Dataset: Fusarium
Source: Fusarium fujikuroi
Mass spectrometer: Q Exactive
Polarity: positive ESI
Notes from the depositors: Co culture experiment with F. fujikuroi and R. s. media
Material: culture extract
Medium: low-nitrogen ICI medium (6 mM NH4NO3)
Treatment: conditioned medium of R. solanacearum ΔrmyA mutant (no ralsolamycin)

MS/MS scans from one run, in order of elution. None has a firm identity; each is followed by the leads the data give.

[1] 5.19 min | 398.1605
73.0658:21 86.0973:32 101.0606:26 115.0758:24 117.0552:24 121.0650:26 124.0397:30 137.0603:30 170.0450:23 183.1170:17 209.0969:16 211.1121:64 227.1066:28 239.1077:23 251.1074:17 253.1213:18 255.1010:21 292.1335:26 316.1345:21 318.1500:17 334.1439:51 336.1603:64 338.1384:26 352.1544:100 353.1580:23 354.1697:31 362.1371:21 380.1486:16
Tentative composition C22H24NO6+. (p = 0.61).
Peak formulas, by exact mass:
m/z 354.1697 C21H24NO4+
m/z 352.1544 C21H22NO4+
m/z 338.1384 C20H20NO4+
m/z 336.1603 C21H22NO3+
m/z 334.1439 C21H20NO3+
m/z 318.1500 C21H20NO2+
m/z 316.1345 C21H18NO2+
m/z 292.1335 C19H18NO2+
m/z 251.1074 C17H15O2+
m/z 239.1077 C16H15O2+
m/z 227.1066 C15H15O2+
m/z 211.1121 C15H15O+
m/z 209.0969 C15H13O+
m/z 183.1170 C14H15+
m/z 170.0450 C7H8NO4+
m/z 137.0603 C8H9O2+
m/z 124.0397 C6H6NO2+
m/z 121.0650 C8H9O+
m/z 117.0552 C5H9O3+
m/z 115.0758 C6H11O2+
m/z 101.0606 C5H9O2+
m/z 86.0973 C5H12N+
m/z 73.0658 C4H9O+

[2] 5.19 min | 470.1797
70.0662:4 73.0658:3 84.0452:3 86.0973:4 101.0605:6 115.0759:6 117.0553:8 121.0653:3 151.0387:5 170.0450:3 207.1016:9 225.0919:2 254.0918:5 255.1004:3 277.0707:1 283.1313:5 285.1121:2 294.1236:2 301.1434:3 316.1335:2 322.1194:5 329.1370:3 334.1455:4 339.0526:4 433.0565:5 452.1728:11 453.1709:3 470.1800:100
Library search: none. No formula scored well. Fragments with one fitting formula: 121.0653 C8H9O+, 117.0553 C5H9O3+, 115.0759 C6H11O2+, 101.0605 C5H9O2+, 86.0973 C5H12N+, 84.0452 C4H6NO+. Commonly read as 86.0973 (leucine or isoleucine immonium), 84.0452 (glutamate or glutamine fragment), though other structures fit.

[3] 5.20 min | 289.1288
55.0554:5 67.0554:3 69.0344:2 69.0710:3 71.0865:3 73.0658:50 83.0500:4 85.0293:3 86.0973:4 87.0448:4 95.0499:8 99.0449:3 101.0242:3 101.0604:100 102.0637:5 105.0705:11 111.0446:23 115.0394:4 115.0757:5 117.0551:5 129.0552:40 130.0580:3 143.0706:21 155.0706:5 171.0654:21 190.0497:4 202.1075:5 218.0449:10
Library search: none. No formula scored well. Mass differences fit C6H10O4 to 143.0706. Fragments with one fitting formula: 143.0706 C7H11O3+, 129.0552 C6H9O3+, 111.0446 C6H7O2+, 105.0705 C8H9+, 101.0604 C5H9O2+, 95.0499 C6H7O+.

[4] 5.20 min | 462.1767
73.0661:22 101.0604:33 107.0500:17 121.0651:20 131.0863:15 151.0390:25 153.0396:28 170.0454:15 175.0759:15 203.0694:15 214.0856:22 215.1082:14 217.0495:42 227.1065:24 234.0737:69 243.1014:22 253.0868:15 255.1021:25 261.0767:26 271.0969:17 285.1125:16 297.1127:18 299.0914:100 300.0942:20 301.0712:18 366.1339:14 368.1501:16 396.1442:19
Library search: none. No formula scored well. Fragments with one fitting formula: 131.0863 C10H11+, 121.0651 C8H9O+, 107.0500 C7H7O+, 101.0604 C5H9O2+.

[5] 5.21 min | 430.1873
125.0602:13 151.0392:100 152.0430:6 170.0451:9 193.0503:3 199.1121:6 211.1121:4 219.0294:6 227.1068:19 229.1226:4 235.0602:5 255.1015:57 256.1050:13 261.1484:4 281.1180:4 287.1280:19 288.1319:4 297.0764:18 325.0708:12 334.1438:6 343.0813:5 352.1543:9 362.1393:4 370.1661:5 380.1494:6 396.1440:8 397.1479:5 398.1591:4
Probably not a sample metabolite as such: calcium adduct ion, CaC17H32N3O7+. (p = 0.55)

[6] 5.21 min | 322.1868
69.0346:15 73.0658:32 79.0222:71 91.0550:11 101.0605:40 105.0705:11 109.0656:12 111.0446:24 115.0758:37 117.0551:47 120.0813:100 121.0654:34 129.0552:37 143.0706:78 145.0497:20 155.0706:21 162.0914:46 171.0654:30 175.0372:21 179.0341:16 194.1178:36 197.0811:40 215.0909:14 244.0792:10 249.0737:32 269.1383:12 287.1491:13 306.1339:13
Tentative composition C14H28NO7+. This scan alone may not settle the call. (p = 0.89).
Peak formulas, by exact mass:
m/z 287.1491 C14H23O6+
m/z 269.1383 C14H21O5+
m/z 194.1178 C11H16NO2+
m/z 171.0654 C8H11O4+
m/z 162.0914 C10H12NO+
m/z 155.0706 C8H11O3+
m/z 145.0497 C6H9O4+
m/z 143.0706 C7H11O3+
m/z 129.0552 C6H9O3+
m/z 121.0654 C8H9O+
m/z 117.0551 C5H9O3+
m/z 115.0758 C6H11O2+
m/z 111.0446 C6H7O2+
m/z 109.0656 C7H9O+
m/z 105.0705 C8H9+
m/z 101.0605 C5H9O2+
m/z 91.0550 C7H7+
m/z 73.0658 C4H9O+
m/z 69.0346 C4H5O+

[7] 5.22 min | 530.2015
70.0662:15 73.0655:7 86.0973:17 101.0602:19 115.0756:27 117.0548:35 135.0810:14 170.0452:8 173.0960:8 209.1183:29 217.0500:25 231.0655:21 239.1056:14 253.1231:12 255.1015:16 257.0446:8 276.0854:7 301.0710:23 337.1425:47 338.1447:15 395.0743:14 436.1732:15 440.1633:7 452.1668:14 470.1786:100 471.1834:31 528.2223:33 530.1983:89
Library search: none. No formula scored well. Fragments with one fitting formula: 135.0810 C9H11O+, 117.0548 C5H9O3+, 115.0756 C6H11O2+, 101.0602 C5H9O2+, 86.0973 C5H12N+, 73.0655 C4H9O+. Commonly read as 86.0973 (leucine or isoleucine immonium), though other structures fit.

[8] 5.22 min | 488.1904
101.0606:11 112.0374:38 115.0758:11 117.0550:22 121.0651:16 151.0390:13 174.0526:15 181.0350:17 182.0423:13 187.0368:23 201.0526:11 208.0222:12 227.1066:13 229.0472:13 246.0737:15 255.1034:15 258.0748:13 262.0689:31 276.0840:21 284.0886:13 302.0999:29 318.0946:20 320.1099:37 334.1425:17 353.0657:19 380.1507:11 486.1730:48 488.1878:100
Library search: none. No formula scored well. Fragments with one fitting formula: 121.0651 C8H9O+, 117.0550 C5H9O3+, 115.0758 C6H11O2+, 101.0606 C5H9O2+.

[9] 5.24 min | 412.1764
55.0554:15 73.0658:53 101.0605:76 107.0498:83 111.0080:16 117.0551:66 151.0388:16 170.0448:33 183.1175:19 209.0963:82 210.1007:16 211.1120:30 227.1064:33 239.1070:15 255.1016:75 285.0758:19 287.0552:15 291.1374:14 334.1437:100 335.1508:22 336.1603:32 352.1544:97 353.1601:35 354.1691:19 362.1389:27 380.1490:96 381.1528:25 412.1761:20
Reads as metal adduct ion. (p = 0.51)

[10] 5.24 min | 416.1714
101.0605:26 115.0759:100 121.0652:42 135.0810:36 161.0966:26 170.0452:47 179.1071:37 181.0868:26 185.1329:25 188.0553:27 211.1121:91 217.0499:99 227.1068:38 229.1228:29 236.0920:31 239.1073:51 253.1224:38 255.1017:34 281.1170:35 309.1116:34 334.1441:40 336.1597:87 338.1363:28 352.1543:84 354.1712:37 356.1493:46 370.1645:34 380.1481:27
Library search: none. Candidate ion formulas, none certain: C22H26NO7+, score 0.47. Fragments with one fitting formula: 135.0810 C9H11O+, 121.0652 C8H9O+, 115.0759 C6H11O2+, 101.0605 C5H9O2+.

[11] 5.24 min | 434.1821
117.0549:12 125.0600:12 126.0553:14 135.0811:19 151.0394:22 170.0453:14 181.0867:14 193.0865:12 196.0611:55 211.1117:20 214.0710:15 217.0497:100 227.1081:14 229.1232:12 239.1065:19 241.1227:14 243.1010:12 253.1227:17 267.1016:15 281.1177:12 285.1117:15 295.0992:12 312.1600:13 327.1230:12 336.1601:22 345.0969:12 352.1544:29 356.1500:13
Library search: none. Candidate ion formulas, none certain: C22H28NO8+, score 0.29. Fragments with one fitting formula: 135.0811 C9H11O+, 126.0553 C6H8NO2+, 125.0600 C7H9O2+, 117.0549 C5H9O3+.

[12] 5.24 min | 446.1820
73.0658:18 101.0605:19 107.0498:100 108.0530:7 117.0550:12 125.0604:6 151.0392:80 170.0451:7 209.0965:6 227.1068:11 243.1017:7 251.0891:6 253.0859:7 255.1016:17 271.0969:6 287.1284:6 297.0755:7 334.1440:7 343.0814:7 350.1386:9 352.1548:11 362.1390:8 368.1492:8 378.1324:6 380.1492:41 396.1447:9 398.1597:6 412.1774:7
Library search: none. Candidate ion formulas, none certain: C23H28NO8+, score 0.49. Fragments with one fitting formula: 125.0604 C7H9O2+, 117.0550 C5H9O3+, 107.0498 C7H7O+, 101.0605 C5H9O2+.

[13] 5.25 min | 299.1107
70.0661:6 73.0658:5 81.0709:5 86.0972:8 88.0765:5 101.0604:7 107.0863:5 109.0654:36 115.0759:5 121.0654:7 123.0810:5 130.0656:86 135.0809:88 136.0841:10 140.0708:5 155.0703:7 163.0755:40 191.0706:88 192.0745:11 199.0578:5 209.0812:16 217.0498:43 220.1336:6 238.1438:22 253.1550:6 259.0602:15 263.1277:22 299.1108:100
C12H20NaO7+; most likely C12H20O7 as [M+Na]+. No structure assigned. Another ion of the same compound would help confirm this. (p = 0.75).
Peak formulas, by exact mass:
m/z 299.1108 precursor
m/z 209.0812 C11H13O4+
m/z 199.0578 C7H12NaO5+
m/z 191.0706 C11H11O3+
m/z 163.0755 C10H11O2+
m/z 155.0703 C8H11O3+
m/z 135.0809 C9H11O+
m/z 123.0810 C8H11O+
m/z 121.0654 C8H9O+
m/z 115.0759 C6H11O2+
m/z 109.0654 C7H9O+
m/z 107.0863 C8H11+
m/z 101.0604 C5H9O2+
m/z 81.0709 C6H9+
m/z 73.0658 C4H9O+

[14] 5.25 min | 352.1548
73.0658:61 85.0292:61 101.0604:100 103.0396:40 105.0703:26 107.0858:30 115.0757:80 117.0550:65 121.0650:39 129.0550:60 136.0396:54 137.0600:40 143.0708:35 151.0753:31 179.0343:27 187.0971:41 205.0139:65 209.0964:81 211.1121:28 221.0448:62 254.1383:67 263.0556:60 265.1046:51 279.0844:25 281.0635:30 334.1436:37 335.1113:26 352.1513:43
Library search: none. Candidate ion formulas, none certain: C21H22NO4+, score 0.77. If right, neutral C21H21NO4, [M+H]+. Under C21H22NO4+: peaks explained: 334.1436 C21H20NO3+, 211.1121 C15H15O+, 209.0964 C15H13O+, 187.0971 C9H15O4+, 179.0343 C9H7O4+, 151.0753 C9H11O2+, 143.0708 C7H11O3+, 137.0600 C8H9O2+, 136.0396 C7H6NO2+, 129.0550 C6H9O3+, 121.0650 C8H9O+, 117.0550 C5H9O3+, 115.0757 C6H11O2+, 107.0858 C8H11+, 105.0703 C8H9+, 103.0396 C4H7O3+, 101.0604 C5H9O2+, 85.0292 C4H5O2+, 73.0658 C4H9O+.

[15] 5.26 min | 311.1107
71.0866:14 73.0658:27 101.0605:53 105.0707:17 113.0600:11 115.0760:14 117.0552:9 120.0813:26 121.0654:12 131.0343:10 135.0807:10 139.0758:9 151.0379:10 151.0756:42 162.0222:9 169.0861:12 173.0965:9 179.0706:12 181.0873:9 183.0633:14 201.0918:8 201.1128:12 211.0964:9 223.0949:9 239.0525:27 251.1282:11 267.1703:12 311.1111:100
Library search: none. No formula scored well. Fragments with one fitting formula: 135.0807 C9H11O+, 121.0654 C8H9O+, 120.0813 C8H10N+, 117.0552 C5H9O3+, 115.0760 C6H11O2+, 113.0600 C6H9O2+, 105.0707 C8H9+, 101.0605 C5H9O2+. Commonly read as 120.0813 (phenylalanine immonium), though other structures fit.

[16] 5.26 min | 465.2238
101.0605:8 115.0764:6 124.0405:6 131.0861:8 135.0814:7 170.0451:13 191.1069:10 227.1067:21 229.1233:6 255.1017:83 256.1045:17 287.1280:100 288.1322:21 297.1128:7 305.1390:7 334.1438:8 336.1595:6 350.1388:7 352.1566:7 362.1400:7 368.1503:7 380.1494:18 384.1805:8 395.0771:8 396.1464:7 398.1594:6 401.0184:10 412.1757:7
Tentative composition C23H33N2O8+. (p = 0.61).
Peak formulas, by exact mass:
m/z 412.1757 C23H26NO6+
m/z 384.1805 C22H26NO5+
m/z 380.1494 C22H22NO5+
m/z 368.1503 C21H22NO5+
m/z 362.1400 C22H20NO4+
m/z 352.1566 C21H22NO4+
m/z 350.1388 C21H20NO4+
m/z 336.1595 C21H22NO3+
m/z 334.1438 C21H20NO3+
m/z 305.1390 C17H21O5+
m/z 287.1280 C17H19O4+
m/z 255.1017 C16H15O3+
m/z 229.1233 C15H17O2+
m/z 227.1067 C15H15O2+
m/z 191.1069 C12H15O2+
m/z 170.0451 C7H8NO4+
m/z 135.0814 C9H11O+
m/z 131.0861 C10H11+
m/z 124.0405 C6H6NO2+
m/z 115.0764 C6H11O2+
m/z 101.0605 C5H9O2+

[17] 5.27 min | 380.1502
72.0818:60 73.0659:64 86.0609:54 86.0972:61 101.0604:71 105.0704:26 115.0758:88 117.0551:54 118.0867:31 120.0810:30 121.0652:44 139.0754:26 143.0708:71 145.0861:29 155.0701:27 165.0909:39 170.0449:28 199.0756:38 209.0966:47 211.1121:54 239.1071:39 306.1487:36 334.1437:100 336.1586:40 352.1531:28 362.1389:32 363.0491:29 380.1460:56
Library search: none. Candidate ion formulas, none certain: C22H22NO5+, score 0.66. Under C22H22NO5+: main product ions: 362.1389 C22H20NO4+, 334.1437 C21H20NO3+, 306.1487 C20H20NO2+, 239.1071 C16H15O2+, 211.1121 C15H15O+, 209.0966 C15H13O+, 199.0756 C13H11O2+, 170.0449 C7H8NO4+, 165.0909 C10H13O2+, 155.0701 C8H11O3+, 145.0861 C7H13O3+, 143.0708 C7H11O3+, 139.0754 C8H11O2+, 121.0652 C8H9O+, 120.0810 C8H10N+, 118.0867 C5H12NO2+, 117.0551 C5H9O3+, 115.0758 C6H11O2+, 105.0704 C8H9+, 101.0604 C5H9O2+, 86.0972 C5H12N+, 86.0609 C4H8NO+, 73.0659 C4H9O+, 72.0818 C4H10N+.

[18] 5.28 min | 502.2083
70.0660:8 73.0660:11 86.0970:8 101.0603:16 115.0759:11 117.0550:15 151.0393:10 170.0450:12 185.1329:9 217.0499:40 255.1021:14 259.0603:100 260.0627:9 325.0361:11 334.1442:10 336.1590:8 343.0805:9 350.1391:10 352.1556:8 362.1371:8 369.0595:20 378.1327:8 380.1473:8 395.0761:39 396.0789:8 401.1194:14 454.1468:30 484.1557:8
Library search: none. No formula scored well. Fragments with one fitting formula: 117.0550 C5H9O3+, 115.0759 C6H11O2+, 101.0603 C5H9O2+, 86.0970 C5H12N+, 70.0660 C4H8N+.

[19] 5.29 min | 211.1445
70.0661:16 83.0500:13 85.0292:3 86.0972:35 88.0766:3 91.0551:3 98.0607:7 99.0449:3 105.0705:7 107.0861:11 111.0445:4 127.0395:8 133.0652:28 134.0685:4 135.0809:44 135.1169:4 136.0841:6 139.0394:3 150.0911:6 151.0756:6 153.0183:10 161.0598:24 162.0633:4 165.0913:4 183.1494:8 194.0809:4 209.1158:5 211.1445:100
Tentative composition C11H19N2O2+. This scan alone may not settle the call. (p = 0.88).
Peak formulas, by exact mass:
m/z 211.1445 precursor
m/z 183.1494 C10H19N2O+
m/z 165.0913 C10H13O2+
m/z 151.0756 C9H11O2+
m/z 150.0911 C9H12NO+
m/z 135.1169 C10H15+
m/z 135.0809 C9H11O+
m/z 133.0652 C9H9O+
m/z 111.0445 C6H7O2+
m/z 107.0861 C8H11+
m/z 105.0705 C8H9+
m/z 99.0449 C5H7O2+
m/z 98.0607 C5H8NO+
m/z 91.0551 C7H7+
m/z 88.0766 C4H10NO+
m/z 86.0972 C5H12N+
m/z 85.0292 C4H5O2+
m/z 83.0500 C5H7O+
m/z 70.0661 C4H8N+
